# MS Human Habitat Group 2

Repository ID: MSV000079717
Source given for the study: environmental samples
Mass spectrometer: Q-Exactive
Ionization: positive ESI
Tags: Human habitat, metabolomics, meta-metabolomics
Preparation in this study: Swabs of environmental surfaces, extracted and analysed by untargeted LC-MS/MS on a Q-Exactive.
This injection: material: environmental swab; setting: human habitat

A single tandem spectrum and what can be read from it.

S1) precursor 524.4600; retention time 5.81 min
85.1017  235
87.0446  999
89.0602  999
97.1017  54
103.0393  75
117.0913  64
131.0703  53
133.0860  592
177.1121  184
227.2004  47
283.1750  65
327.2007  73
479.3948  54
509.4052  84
Small ions: 133.0860 C6H13O3+, 131.0703 C6H11O3+, 117.0913 C6H13O2+, 103.0393 C4H7O3+, 97.1017 C7H13+, 89.0602 C4H9O2+, 87.0446 C4H7O2+, 85.1017 C6H13+. Commonly read as 133.0860 (polyethylene glycol unit), 89.0602 (polyethylene glycol unit), though other structures fit. Formula: undetermined. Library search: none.
